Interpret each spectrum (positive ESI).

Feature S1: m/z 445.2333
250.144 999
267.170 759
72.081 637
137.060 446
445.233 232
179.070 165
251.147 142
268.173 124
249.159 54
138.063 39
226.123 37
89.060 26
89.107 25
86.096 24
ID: Tentatively JBIR-94, COc1cc(CCC(=O)NCCCCNC(=O)CCc2ccc(O)c(OC)c2)ccc1O (C24H32N2O6, [M+H]+). Class: Phenols. Estimated probability 0.70. RT = 2.8 min.
Annotated peaks: 72.081 C4H10N+; 137.060 C8H9O2+; 179.070 C10H11O3+; 249.159 C14H21N2O2+ loss of C10H12O4; 250.144 C14H20NO3+ loss of C10H13NO3; 267.170 C14H23N2O3+ loss of C10H10O3; 445.233 precursor
Chance of each structure for C24H32N2O6 [M+H]+: JBIR-94, COc1cc(CCC(=O)NCCCCNC(=O)CCc2ccc(O)c(OC)c2)ccc1O 0.70; none of these 0.30

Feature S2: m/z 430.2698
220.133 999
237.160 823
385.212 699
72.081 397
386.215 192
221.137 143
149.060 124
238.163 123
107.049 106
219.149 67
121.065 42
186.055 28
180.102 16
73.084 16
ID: Losses from the precursor: C2H7N to 385.212. Fragments with one fitting formula: 72.081 C4H10N+. Ranked ion formulas (unconfirmed): C24H36N3O4+ (86% of fragment height). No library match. RT = 2.8 min

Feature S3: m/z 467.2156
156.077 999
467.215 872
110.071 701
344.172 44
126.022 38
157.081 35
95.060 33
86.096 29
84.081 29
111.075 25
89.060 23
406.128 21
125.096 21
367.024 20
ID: Tentative composition C24H32N2NaO6+. Another ion of the same compound would help confirm this. RT = 2.8 min

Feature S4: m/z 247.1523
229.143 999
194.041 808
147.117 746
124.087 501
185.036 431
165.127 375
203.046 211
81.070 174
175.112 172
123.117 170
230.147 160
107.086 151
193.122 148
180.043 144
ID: Likely formula C12H22O5 ([M+H]+, ion C12H23O5+). Estimated probability 0.82. RT = 2.8 min.
Annotated peaks: 81.070 C6H9+ loss of C6H14O5; 107.086 C8H11+ loss of C4H12O5; 123.117 C9H15+ loss of C3H8O5; 147.117 C11H15+ loss of CH8O5; 165.127 C11H17O+ loss of CH6O4; 175.112 C12H15O+ loss of H8O4; 193.122 C12H17O2+ loss of 3 H2O; 229.143 C12H21O4+ loss of H2O

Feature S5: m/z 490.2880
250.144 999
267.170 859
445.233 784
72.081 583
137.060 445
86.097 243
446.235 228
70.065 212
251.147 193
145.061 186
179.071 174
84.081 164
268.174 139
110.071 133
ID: Tentative composition C26H40N3O6+. Estimated probability 0.55. RT = 2.9 min.
Annotated peaks: 70.065 C4H8N+; 72.081 C4H10N+; 84.081 C5H10N+; 86.097 C5H12N+; 110.071 C5H8N3+; 137.060 C8H9O2+; 145.061 C5H9N2O3+; 179.071 C10H11O3+; 250.144 C14H20NO3+; 267.170 C14H23N2O3+; 445.233 C24H33N2O6+ loss of C2H7N

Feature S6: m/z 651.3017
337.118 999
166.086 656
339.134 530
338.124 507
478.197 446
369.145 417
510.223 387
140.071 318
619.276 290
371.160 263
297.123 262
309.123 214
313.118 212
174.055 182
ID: Likely formula C34H42N4O9 ([M+H]+, ion C34H43N4O9+). Estimated probability 0.87. RT = 2.9 min.
Annotated peaks: 140.071 C7H10NO2+; 166.086 C9H12NO2+; 174.055 C10H8NO2+; 297.123 C17H17N2O3+; 309.123 C18H17N2O3+; 313.118 C17H17N2O4+; 337.118 C19H17N2O4+; 338.124 C16H20NO7+; 339.134 C19H19N2O4+; 369.145 C20H21N2O5+; 371.160 C20H23N2O5+; 478.197 C26H28N3O6+ loss of C8H15NO3; 510.223 C27H32N3O7+ loss of C7H11NO2; 619.276 C33H39N4O8+ loss of CH4O

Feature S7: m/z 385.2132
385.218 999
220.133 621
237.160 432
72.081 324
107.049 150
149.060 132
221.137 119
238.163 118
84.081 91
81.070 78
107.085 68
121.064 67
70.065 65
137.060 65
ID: Fragments with one fitting formula: 107.085 C8H11+, 84.081 C5H10N+, 81.070 C6H9+, 72.081 C4H10N+, 70.065 C4H8N+. Ranked ion formulas (unconfirmed): C22H29N2O4+ (90% of fragment height). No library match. RT = 2.9 min

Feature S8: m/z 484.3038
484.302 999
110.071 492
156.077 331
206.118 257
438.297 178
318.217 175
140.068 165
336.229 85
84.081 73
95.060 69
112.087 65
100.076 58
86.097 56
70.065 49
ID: Tentative composition C24H42N3O7+. A better scan would help confirm this. Estimated probability 0.71. RT = 2.9 min.
Annotated peaks: 70.065 C4H8N+; 84.081 C5H10N+; 86.097 C5H12N+; 95.060 C5H7N2+; 100.076 C5H10NO+; 110.071 C5H8N3+; 112.087 C5H10N3+; 156.077 C6H10N3O2+; 206.118 C12H16NO2+; 318.217 C18H28N3O2+ loss of C6H14O5; 336.229 C18H30N3O3+ loss of C6H12O4; 438.297 C23H40N3O5+ loss of CH2O2; 484.302 precursor

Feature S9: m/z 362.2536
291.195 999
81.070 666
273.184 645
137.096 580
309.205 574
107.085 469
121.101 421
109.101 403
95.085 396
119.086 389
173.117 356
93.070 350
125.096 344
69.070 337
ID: [M+NH4]+ of C18H32O6; a weak lead is delta14-9-PhytoF, CCC(O)C=CC(O)C1CC(O)C(CCCCCCCC(=O)O)O1 or something close to it. Estimated probability 0.59. RT = 2.9 min.
Annotated peaks: 69.070 C5H9+; 81.070 C6H9+; 93.070 C7H9+; 95.085 C7H11+; 107.085 C8H11+; 109.101 C8H13+; 119.086 C9H11+; 125.096 C8H13O+; 137.096 C9H13O+; 173.117 C9H17O3+ loss of C9H19NO3; 273.184 C18H25O2+ loss of H11NO4; 291.195 C18H27O3+ loss of H9NO3; 309.205 C18H29O4+ loss of 2 H2O + NH3
Chance of each structure for C18H32O6 [M+NH4]+: delta14-10-PhytoF, CCC(O)C=CC1OC(C(O)CCCCCCCC(=O)O)CC1O 0.13; delta14-9-PhytoF, CCC(O)C=CC(O)C1CC(O)C(CCCCCCCC(=O)O)O1 0.09; delta10-13-PhytoF, CCC1OC(C(O)C=CC(O)CCCCCCCC(=O)O)CC1O 0.04; FA 18:2+4O, CCC(O)C1CC(O)C(C=CC(O)CCCCCCCC(=O)O)O1 0.04; none of these 0.70

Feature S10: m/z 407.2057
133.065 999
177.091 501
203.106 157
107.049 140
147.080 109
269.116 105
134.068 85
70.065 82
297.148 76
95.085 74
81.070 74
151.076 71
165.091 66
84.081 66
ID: Tentative composition C22H31O7+. Estimated probability 0.70. RT = 2.9 min.
Annotated peaks: 81.070 C6H9+; 95.085 C7H11+; 107.049 C7H7O+; 133.065 C9H9O+; 147.080 C10H11O+; 151.076 C9H11O2+; 165.091 C10H13O2+; 177.091 C11H13O2+; 203.106 C13H15O2+; 297.148 C19H21O3+ loss of C3H10O4

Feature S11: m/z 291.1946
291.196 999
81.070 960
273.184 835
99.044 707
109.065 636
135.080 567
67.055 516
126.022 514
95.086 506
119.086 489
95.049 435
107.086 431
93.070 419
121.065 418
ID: Losses from the precursor: H2O to 273.184. Fragments with one fitting formula: 119.086 C9H11+, 107.086 C8H11+, 95.086 C7H11+, 93.070 C7H9+, 81.070 C6H9+, 67.055 C5H7+. No confident formula. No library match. RT = 2.9 min

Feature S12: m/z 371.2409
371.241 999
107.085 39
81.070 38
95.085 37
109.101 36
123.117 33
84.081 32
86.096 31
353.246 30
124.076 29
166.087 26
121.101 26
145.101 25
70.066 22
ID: Fragments with one fitting formula: 145.101 C11H13+, 123.117 C9H15+, 109.101 C8H13+, 107.085 C8H11+, 95.085 C7H11+, 86.096 C5H12N+, 84.081 C5H10N+, 81.070 C6H9+, 70.066 C4H8N+. No confident formula. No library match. RT = 2.9 min

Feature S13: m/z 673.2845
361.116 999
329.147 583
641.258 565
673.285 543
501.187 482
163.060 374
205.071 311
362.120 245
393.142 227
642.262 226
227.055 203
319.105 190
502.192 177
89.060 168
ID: Likely formula C34H42N4O9 ([M+Na]+, ion C34H42N4NaO9+). Estimated probability 0.75. RT = 2.9 min.
Annotated peaks: 641.258 C33H38N4NaO8+ loss of CH4O; 673.285 precursor
Chance of each structure for C34H42N4O9 [M+Na]+: COC(=O)C1C(=O)c2c([nH]c(CC3NC(=O)C(C)=C3CCO)c2C)C1c1[nH]c(CC2NC(=O)C(CCO)=C2C)c(C)c1CCC(=O)O (in silico) 0.10; none of these 0.90

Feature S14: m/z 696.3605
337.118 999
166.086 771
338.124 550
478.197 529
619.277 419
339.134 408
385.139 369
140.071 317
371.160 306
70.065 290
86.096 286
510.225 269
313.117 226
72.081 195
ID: Fragments with one fitting formula: 86.096 C5H12N+, 72.081 C4H10N+, 70.065 C4H8N+. No confident formula. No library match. RT = 2.9 min

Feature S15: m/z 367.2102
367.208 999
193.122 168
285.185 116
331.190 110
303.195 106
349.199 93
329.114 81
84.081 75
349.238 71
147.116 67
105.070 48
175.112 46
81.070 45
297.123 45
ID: Losses from the precursor: H2O to 349.199, 2 H2O to 331.190, CH2O2 + H2O to 303.195. Fragments with one fitting formula: 147.116 C11H15+, 105.070 C8H9+, 84.081 C5H10N+, 81.070 C6H9+. No confident formula. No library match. RT = 2.9 min

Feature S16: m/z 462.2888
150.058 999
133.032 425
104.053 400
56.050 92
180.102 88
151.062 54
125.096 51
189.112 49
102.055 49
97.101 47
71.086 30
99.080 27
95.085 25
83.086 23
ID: Tentative composition C23H44NO6S+. Estimated probability 0.72. RT = 2.9 min.
Annotated peaks: 56.050 C3H6N+; 97.101 C7H13+; 102.055 C4H8NO2+; 104.053 C4H10NS+; 125.096 C8H13O+; 133.032 C5H9O2S+; 150.058 C5H12NO2S+; 180.102 C10H14NO2+; 189.112 C9H17O4+

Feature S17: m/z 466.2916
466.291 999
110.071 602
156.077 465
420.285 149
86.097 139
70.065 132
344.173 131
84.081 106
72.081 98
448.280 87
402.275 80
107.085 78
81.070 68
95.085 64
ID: Likely formula C24H39N3O6 ([M+H]+, ion C24H40N3O6+). A better scan would help confirm this. Estimated probability 0.70. RT = 2.9 min.
Annotated peaks: 70.065 C4H8N+; 72.081 C4H10N+; 81.070 C6H9+; 84.081 C5H10N+; 86.097 C5H12N+; 95.085 C7H11+; 107.085 C8H11+; 110.071 C5H8N3+; 156.077 C6H10N3O2+; 402.275 C23H36N3O3+ loss of CH2O2 + H2O; 420.285 C23H38N3O4+ loss of CH2O2; 448.280 C24H38N3O5+ loss of H2O; 466.291 precursor

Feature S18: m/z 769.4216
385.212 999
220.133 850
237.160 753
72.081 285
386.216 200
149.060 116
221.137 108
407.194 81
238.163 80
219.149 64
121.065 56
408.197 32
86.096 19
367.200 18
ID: Tentative composition C44H57N4O8+. Estimated probability 0.80. RT = 3.0 min.
Annotated peaks: 72.081 C4H10N+; 121.065 C8H9O+; 149.060 C9H9O2+; 219.149 C13H19N2O+; 220.133 C13H18NO2+; 237.160 C13H21N2O2+; 385.212 C22H29N2O4+

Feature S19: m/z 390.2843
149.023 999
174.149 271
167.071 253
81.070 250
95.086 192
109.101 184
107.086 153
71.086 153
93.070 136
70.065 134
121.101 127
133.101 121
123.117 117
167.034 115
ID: Tentative composition C20H40NO6+. Estimated probability 0.78. RT = 3.0 min.
Annotated peaks: 71.086 C5H11+; 81.070 C6H9+; 93.070 C7H9+; 95.086 C7H11+; 107.086 C8H11+; 109.101 C8H13+; 123.117 C9H15+; 133.101 C10H13+; 149.023 C8H5O3+; 167.034 C8H7O4+; 167.071 C9H11O3+; 174.149 C9H20NO2+

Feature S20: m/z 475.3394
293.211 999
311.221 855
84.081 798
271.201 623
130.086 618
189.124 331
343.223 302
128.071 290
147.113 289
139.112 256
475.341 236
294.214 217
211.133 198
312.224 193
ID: Tentative composition C24H47N2O7+. Estimated probability 0.59. RT = 3.0 min.
Annotated peaks: 84.081 C5H10N+; 128.071 C6H10NO2+; 130.086 C6H12NO2+; 139.112 C9H15O+; 147.113 C6H15N2O2+; 189.124 C8H17N2O3+; 211.133 C12H19O3+; 271.201 C14H27N2O3+; 311.221 C18H31O4+ loss of C6H16N2O3; 343.223 C17H31N2O5+ loss of C7H16O2; 475.341 precursor

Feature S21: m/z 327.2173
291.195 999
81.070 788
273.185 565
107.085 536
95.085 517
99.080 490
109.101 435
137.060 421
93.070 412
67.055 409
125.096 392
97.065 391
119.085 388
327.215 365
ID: Losses from the precursor: 2 H2O to 291.195. Fragments with one fitting formula: 119.085 C9H11+, 109.101 C8H13+, 107.085 C8H11+, 97.065 C6H9O+, 95.085 C7H11+, 93.070 C7H9+, 81.070 C6H9+, 67.055 C5H7+. No confident formula. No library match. RT = 3.0 min

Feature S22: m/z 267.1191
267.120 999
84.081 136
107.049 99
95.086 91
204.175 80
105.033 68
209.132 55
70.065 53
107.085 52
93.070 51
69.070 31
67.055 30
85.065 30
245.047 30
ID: Fragments with one fitting formula: 107.085 C8H11+, 95.086 C7H11+, 93.070 C7H9+, 70.065 C4H8N+, 69.070 C5H9+, 67.055 C5H7+. No confident formula. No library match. RT = 3.0 min

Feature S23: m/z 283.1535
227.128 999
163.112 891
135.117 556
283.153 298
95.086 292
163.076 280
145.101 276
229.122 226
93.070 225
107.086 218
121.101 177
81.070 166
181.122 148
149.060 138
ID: Likely formula C15H22O5 ([M+H]+, ion C15H23O5+). Estimated probability 0.79. RT = 3.0 min.
Annotated peaks: 81.070 C6H9+; 93.070 C7H9+ loss of C8H14O5; 95.086 C7H11+ loss of C8H12O5; 107.086 C8H11+ loss of C7H12O5; 135.117 C10H15+ loss of C5H8O5; 145.101 C11H13+ loss of C4H10O5; 149.060 C9H9O2+ loss of C6H14O3; 163.076 C10H11O2+ loss of C5H12O3; 163.112 C11H15O+ loss of C4H8O4; 181.122 C11H17O2+ loss of C4H6O3; 227.128 C12H19O4+ loss of C3H4O; 229.122 C15H17O2+ loss of 3 H2O; 283.153 precursor

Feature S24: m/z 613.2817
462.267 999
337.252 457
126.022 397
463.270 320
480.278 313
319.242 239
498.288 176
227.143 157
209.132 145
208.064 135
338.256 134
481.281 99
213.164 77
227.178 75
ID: [M+NH4]+ of C26H45NO10S2; a weak lead is 3-Sulfocholyltaurine, CC(CCC(=O)NCCS(=O)(=O)O)C1CCC2C3C(O)CC4CC(OS(=O)(=O)O)CCC4(C)C3CC(O)C12C or something close to it. Class: Steroids and steroid derivatives. Estimated probability 0.52. RT = 3.0 min.
Annotated peaks: 126.022 C2H8NO3S+; 208.064 C7H14NO4S+; 213.164 C16H21+; 227.143 C16H19O+; 227.178 C17H23+; 462.267 C22H40NO9+ loss of C4H9NOS2; 480.278 C22H42NO10+ loss of C4H7NS2
Chance of each structure for C26H45NO10S2 [M+NH4]+: 3-Sulfocholyltaurine, CC(CCC(=O)NCCS(=O)(=O)O)C1CCC2C3C(O)CC4CC(OS(=O)(=O)O)CCC4(C)C3CC(O)C12C 0.28; CC(CCC(=O)NCCS(=O)(=O)O)C1CCC2C3C(OS(=O)(=O)O)CC4CC(O)CCC4(C)C3CC(O)C12C 0.14; CC(CCC(=O)NCCS(=O)(=O)O)C1CCC2C3C(O)CC4CC(O)CCC4(C)C3CC(OS(=O)(=O)O)C12C (in silico) 0.03; none of these 0.55

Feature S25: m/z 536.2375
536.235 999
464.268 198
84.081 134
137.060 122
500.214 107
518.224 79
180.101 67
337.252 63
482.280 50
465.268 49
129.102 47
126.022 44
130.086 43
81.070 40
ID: Fragments with one fitting formula: 84.081 C5H10N+, 81.070 C6H9+. No confident formula. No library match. RT = 3.1 min

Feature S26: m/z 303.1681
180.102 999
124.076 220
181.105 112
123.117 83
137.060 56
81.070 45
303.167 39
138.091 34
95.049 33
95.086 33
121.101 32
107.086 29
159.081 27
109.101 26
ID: Tentative composition C17H23N2O3+. Estimated probability 0.59. RT = 3.1 min.
Annotated peaks: 81.070 C6H9+; 123.117 C9H15+ loss of C8H8N2O3; 124.076 C7H10NO+ loss of C10H13NO2; 137.060 C8H9O2+ loss of C9H14N2O; 180.102 C10H14NO2+ loss of C7H9NO; 303.167 precursor

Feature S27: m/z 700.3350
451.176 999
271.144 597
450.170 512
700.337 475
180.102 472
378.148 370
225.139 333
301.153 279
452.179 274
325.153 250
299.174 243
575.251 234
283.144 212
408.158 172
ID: No confident formula. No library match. RT = 3.1 min

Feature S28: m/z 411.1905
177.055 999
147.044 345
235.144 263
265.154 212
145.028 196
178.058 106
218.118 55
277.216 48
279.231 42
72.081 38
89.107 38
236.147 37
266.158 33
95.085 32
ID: [M+H]+ of C23H26N2O5, probably COc1cc(C=CC(=O)NCCCCNC(=O)C=Cc2ccc(O)cc2)ccc1O. Class: Cinnamic acids and derivatives. Estimated probability 0.72. RT = 3.1 min.
Annotated peaks: 145.028 C9H5O2+; 147.044 C9H7O2+ coumaroyl acylium; 177.055 C10H9O3+ feruloyl acylium; 218.118 C13H16NO2+ from *CCCCNC(=O)C=Cc1ccc(O)cc1; 235.144 C13H19N2O2+ from *NCCCCNC(=O)C=Cc1ccc(O)cc1; 265.154 C14H21N2O3+ loss of C9H6O2
Chance of each structure for C23H26N2O5 [M+H]+: COc1cc(C=CC(=O)NCCCCNC(=O)C=Cc2ccc(O)cc2)ccc1O 0.72; Coumaroyl feruloylputrescine, COc1cc(C=CC(=O)N(CCCCN)C(=O)C=Cc2ccc(O)cc2)ccc1O 0.04; none of these 0.24

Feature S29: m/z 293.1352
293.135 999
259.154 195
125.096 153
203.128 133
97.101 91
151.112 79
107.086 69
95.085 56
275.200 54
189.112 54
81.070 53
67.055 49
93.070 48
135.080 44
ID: Tentative composition C14H22NaO5+. A better scan would help confirm this. Estimated probability 0.72. RT = 3.2 min.
Annotated peaks: 67.055 C5H7+; 81.070 C6H9+; 93.070 C7H9+; 95.085 C7H11+ loss of C7H11NaO5; 97.101 C7H13+ loss of C7H9NaO5; 107.086 C8H11+ loss of C6H11NaO5; 125.096 C8H13O+ loss of C6H9NaO4; 135.080 C9H11O+ loss of C5H11NaO4; 151.112 C10H15O+ loss of C4H7NaO4; 189.112 C9H17O4+ loss of C5H5NaO; 203.128 C10H19O4+ loss of C4H3NaO; 293.135 precursor

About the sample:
Sample origin: Mus musculus
Mass spectrometer: Q Exactive
Study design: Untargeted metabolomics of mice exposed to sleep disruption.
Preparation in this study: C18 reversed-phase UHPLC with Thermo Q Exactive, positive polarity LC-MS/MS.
Treatment: sleep disruption (group not specified)
Strain: C57BL/6N
Method: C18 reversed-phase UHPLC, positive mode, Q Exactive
Title: ONR MouseStudy
